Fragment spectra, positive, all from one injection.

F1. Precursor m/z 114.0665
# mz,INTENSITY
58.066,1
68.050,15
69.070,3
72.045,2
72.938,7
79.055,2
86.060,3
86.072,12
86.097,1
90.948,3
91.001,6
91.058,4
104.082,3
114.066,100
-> Tentative composition C4H8N3O+. This spectrum alone may not be enough to confirm it. RT 5.8 min.

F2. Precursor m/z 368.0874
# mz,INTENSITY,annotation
65.039,4,
92.050,36,
122.060,12,C7H8NO+
140.071,5,C7H10NO2+
142.086,8,C7H12NO2+
152.071,12,C8H10NO2+
184.042,12,C8H10NO2S+
210.037,37,
221.107,54,C15H13N2+
247.122,12,
253.079,100,C12H11F2N2O2+
279.095,18,C14H13F2N2O2+
368.088,49,precursor
-> Tentatively Pantoprazole sulfide, COc1ccnc(CSc2nc3ccc(OC(F)F)cc3[nH]2)c1OC (C16H15F2N3O3S, [M+H]+). RT 5.7 min.
Possible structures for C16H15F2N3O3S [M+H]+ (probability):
Pantoprazole sulfide, COc1ccnc(CSc2nc3ccc(OC(F)F)cc3[nH]2)c1OC, p=0.69
something else, p=0.31

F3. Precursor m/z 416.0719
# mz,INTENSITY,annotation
78.034,27,
96.045,9,C5H6NO+
108.045,6,C6H6NO+
123.032,4,
124.039,7,C6H6NO2+
125.047,10,C6H7NO2+•
126.055,4,C6H8NO2+
135.055,5,C7H7N2O+
168.065,92,
185.052,83,
232.027,26,
416.071,100,precursor
-> Tentative composition C16H16F2N3O6S+. Class: Benzimidazoles. RT 5.9 min.

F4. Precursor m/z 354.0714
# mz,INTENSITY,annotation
53.039,5,C4H5+
80.050,4,
108.045,4,C6H6NO+
110.060,32,C6H8NO+
126.055,47,C6H8NO2+
138.055,35,C7H8NO2+
140.016,2,
156.065,7,
170.027,29,C7H8NO2S+
185.052,12,
210.037,2,
306.068,2,C14H10F2N3O3+
321.091,4,
354.071,100,precursor
-> Likely 4'-O-Demethyl pantoprazole sulfide, COc1c(CSc2nc3ccc(OC(F)F)cc3[nH]2)[nH]ccc1=O (C15H13F2N3O3S, [M+H]+). Class: Benzimidazoles. RT 5.7 min.
Possible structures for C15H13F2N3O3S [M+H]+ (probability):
4'-O-Demethyl pantoprazole sulfide, COc1c(CSc2nc3ccc(OC(F)F)cc3[nH]2)[nH]ccc1=O, p=0.70
something else, p=0.30

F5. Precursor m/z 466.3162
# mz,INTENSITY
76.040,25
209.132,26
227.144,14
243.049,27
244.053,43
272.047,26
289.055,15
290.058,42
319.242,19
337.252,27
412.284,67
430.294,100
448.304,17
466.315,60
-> Fragments with one fitting formula: 76.040 C2H6NO2+. RT 5.7 min.

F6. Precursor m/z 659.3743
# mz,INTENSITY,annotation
73.029,13,C3H5O2+
76.040,69,C2H6NO2+
89.060,24,C4H9O2+
319.240,12,
337.252,41,
355.266,23,
412.283,42,C23H40O6+•
430.295,28,
448.304,48,
466.316,69,C26H44NO6+
624.336,21,
642.347,100,
656.908,13,
659.375,34,precursor
-> Likely formula C32H51NO12 ([M+NH4]+, ion C32H55N2O12+). Class: Steroids and steroid derivatives. RT 5.9 min.
Possible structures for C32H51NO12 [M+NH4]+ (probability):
CC(CCC(=O)NCC(=O)O)C1CCC2C3C(OC4OC(C(=O)O)C(O)C(O)C4O)C(O)C4CC(O)CCC4(C)C3CCC12C (in silico), p=0.05
CC(CCC(=O)NCC(=O)O)C1CCC2C3CCC4CC(OC5OC(C(=O)O)C(O)C(O)C5O)CC(O)C4(C)C3CC(O)C12C, p=0.04
CC(CCC(=O)NCC(=O)O)C1CCC2C3C(O)C(OC4OC(C(=O)O)C(O)C(O)C4O)C4CC(O)CCC4(C)C3CCC12C (in silico), p=0.04
something else, p=0.87

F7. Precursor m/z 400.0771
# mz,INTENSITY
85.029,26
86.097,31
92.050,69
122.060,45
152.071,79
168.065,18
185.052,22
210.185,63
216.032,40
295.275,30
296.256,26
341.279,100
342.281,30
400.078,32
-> Fragments with one fitting formula: 152.071 C8H10NO2+, 122.060 C7H8NO+, 92.050 C6H6N+, 86.097 C5H12N+, 85.029 C4H5O2+. Commonly read as 86.097 (leucine or isoleucine immonium), though other structures fit. RT 5.8 min.

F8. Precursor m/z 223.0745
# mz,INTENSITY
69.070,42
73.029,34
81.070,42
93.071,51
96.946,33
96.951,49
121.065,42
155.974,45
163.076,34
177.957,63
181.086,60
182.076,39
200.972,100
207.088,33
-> Fragments with one fitting formula: 121.065 C8H9O+, 81.070 C6H9+, 73.029 C3H5O2+, 69.070 C5H9+. RT 5.6 min.

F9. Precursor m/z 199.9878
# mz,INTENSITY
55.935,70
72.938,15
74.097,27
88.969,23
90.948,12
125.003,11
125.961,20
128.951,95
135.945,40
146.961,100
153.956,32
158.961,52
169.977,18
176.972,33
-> Reads as inorganic or metal-containing ion. RT 5.7 min.

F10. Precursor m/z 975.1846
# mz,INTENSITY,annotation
70.066,4,C4H8N+
84.081,5,C5H10N+
255.068,14,
323.055,52,
499.087,100,
975.175,6,
-> [2M+Na]+ of C22H21ClN2O8; a weak lead is CN1C(=O)C(OC2OC(C(=O)O)C(O)C(O)C2O)N=C(c2ccccc2)c2cc(Cl)ccc21 or something close to it. Another ion of the same compound would help confirm this. RT 6.0 min.

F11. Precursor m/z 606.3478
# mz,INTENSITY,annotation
60.082,15,C3H10N+
67.055,4,C5H7+
81.071,5,C6H9+
85.029,79,C4H5O2+
95.086,6,C7H11+
109.101,4,C8H13+
141.018,4,C6H5O4+
144.102,3,C7H14NO2+
205.194,4,
287.221,10,
430.315,6,
606.348,100,precursor
-> Likely formula C29H51NO12 ([M+H]+, ion C29H52NO12+). RT 6.0 min.
Possible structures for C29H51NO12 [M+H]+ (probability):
C[N+](C)(C)CC(CC(=O)[O-])OC(=O)CCCCCCCCCCCCCCC(=O)OC1OC(C(=O)O)C(O)C(O)C1O (in silico), p=0.19
something else, p=0.81

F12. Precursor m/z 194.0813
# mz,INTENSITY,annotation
58.066,6,C3H8N+
94.066,54,C6H8N+
101.024,8,C4H5O3+
106.065,5,C7H8N+
130.065,35,C9H8N+
135.044,22,C8H7O2+
148.075,100,C9H10NO+
176.070,30,C10H10NO2+
-> Tentatively 4-Anilino-4-oxobutanoic acid, O=C(O)CCC(=O)Nc1ccccc1 (C10H11NO3, [M+H]+). RT 5.8 min.
Possible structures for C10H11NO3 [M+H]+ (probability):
4-Anilino-4-oxobutanoic acid, O=C(O)CCC(=O)Nc1ccccc1, p=0.57
something else, p=0.43

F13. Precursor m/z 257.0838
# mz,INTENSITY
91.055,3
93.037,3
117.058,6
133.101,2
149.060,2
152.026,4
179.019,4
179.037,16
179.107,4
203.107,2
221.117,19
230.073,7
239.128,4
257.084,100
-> Precursor loses HCN to 230.073, C6H6 to 179.037. Fragments with one fitting formula: 91.055 C7H7+. Commonly read as 91.055 (benzyl or tropylium), though other structures fit. RT 5.9 min.

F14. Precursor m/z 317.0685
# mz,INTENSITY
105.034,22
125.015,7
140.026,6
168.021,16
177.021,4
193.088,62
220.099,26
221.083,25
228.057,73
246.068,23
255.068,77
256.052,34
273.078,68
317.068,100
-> Likely formula C16H13ClN2O3 ([M+H]+, ion C16H14ClN2O3+). RT 5.8 min.

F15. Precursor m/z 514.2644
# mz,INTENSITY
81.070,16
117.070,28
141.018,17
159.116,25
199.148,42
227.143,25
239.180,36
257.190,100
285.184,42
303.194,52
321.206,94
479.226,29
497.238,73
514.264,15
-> Likely formula C25H36O10 ([M+NH4]+, ion C25H40NO10+). RT 5.6 min.

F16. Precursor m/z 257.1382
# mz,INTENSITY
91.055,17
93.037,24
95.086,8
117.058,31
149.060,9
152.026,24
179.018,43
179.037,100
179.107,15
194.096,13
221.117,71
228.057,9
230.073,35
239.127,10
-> Tentative composition C13H21O5+. RT 5.9 min.

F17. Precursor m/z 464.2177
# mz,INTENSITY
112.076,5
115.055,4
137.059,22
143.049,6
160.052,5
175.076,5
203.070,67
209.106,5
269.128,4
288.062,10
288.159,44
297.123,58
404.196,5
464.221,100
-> Likely formula C26H29N3O5 ([M+H]+, ion C26H30N3O5+). RT 5.7 min.

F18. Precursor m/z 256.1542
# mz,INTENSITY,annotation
57.071,10,C4H9+
69.071,5,C5H9+
74.061,6,
88.076,17,
93.070,48,C7H9+
102.092,10,
105.018,28,C3H5O4+
135.117,66,C10H15+
177.022,7,
178.025,6,
210.083,6,
238.080,6,
239.103,5,
239.127,100,
-> Likely formula C13H18O4 ([M+NH4]+, ion C13H22NO4+). RT 5.7 min.

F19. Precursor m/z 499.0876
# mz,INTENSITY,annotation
255.068,13,
295.060,2,C17H11O5+
323.055,28,C18H11O6+
499.087,100,precursor
-> [M+Na]+ of C22H21ClN2O8; probably CN1C(=O)C(OC2OC(C(=O)O)C(O)C(O)C2O)N=C(c2ccccc2)c2cc(Cl)ccc21 or a near isomer. RT 5.9 min.
Possible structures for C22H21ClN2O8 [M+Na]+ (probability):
CN1C(=O)C(OC2OC(C(=O)O)C(O)C(O)C2O)N=C(c2ccccc2)c2cc(Cl)ccc21, p=0.73
something else, p=0.27

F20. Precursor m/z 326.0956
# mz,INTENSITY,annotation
56.050,3,C3H6N+
93.037,3,C3H9OS+
106.065,2,C7H8N+
195.091,10,C13H11N2+
198.037,5,
207.091,46,C14H11N2+
219.091,3,C15H11N2+
221.107,11,C15H13N2+
235.086,30,C15H11N2O+
250.134,9,
278.128,10,
283.053,33,
298.100,4,
326.095,100,precursor
-> Tentative composition C17H16N3O2S+. RT 5.8 min.

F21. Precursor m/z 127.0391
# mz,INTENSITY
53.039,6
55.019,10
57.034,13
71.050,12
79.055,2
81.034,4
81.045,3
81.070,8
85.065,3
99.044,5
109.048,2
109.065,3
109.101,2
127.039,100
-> Precursor loses CO to 99.044, CH2O2 to 81.034, C2H2O3 to 53.039. Fragments with one fitting formula: 99.044 C5H7O2+, 81.045 C4H5N2+, 81.034 C5H5O+, 79.055 C6H7+, 71.050 C4H7O+. RT 5.6 min.

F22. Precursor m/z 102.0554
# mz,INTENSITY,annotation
56.050,7,C3H6N+
56.966,13,
57.034,12,C3H5O+
60.045,11,C2H6NO+
74.061,6,C3H8NO+
79.018,5,
84.045,9,C4H6NO+
85.029,100,C4H5O2+
87.068,12,
88.024,4,
102.055,23,precursor
-> Likely formula C4H7NO2 ([M+H]+, ion C4H8NO2+). RT 5.8 min.
Possible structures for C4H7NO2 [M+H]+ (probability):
Acetoacetamide, CC(=O)CC(N)=O, p=0.27
something else, p=0.73

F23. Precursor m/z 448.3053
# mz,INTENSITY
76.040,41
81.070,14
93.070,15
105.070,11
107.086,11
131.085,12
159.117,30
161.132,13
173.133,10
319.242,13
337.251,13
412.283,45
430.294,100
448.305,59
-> Ion formula C26H42NO5+; adduct and structure open. RT 5.8 min.

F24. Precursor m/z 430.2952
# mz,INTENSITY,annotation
76.040,27,C2H6NO2+
81.070,10,C6H9+
105.070,12,C8H9+
107.086,8,C8H11+
119.086,10,C9H11+
133.101,10,C10H13+
147.117,9,C11H15+
159.117,19,C12H15+
161.132,12,C12H17+
173.132,13,C13H17+
177.127,8,C12H17O+
337.252,14,
412.284,64,
430.295,100,precursor
-> Ion formula C26H40NO4+; adduct and structure open. Class: Steroids and steroid derivatives. RT 5.8 min.

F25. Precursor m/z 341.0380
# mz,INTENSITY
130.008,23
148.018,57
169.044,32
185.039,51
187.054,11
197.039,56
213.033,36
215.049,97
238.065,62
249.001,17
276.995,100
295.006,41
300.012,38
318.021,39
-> No confident match or formula. RT 5.6 min.

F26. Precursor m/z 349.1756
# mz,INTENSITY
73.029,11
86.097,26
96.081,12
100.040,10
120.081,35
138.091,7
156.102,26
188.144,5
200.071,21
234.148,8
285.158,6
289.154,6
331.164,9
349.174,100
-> Fragments with one fitting formula: 138.091 C8H12NO+, 120.081 C8H10N+, 100.040 C4H6NO2+, 96.081 C6H10N+, 86.097 C5H12N+, 73.029 C3H5O2+. Commonly read as 120.081 (phenylalanine immonium), 86.097 (leucine or isoleucine immonium), though other structures fit. RT 5.9 min.

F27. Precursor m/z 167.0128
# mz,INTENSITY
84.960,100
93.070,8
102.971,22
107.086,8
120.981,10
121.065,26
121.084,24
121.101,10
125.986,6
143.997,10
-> Reads as inorganic or metal-containing ion. RT 5.8 min.

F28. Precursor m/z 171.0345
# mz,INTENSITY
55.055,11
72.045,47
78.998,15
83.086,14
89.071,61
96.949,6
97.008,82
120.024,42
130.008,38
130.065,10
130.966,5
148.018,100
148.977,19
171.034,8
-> No annotation. RT 5.9 min.

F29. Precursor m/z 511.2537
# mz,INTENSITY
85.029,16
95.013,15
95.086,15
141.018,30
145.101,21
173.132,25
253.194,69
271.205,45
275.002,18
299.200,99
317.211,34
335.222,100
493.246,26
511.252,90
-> Precursor loses H2O to 493.246. Fragments with one fitting formula: 95.086 C7H11+, 95.013 C5H3O2+, 85.029 C4H5O2+. RT 5.7 min.

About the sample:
Species: Homo sapiens
Acquired on: Q Exactive Plus
Study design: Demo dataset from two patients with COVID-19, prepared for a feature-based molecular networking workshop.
Run details: clinical group: COVID-19
Study: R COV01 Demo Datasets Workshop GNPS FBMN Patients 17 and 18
Keywords: COVID
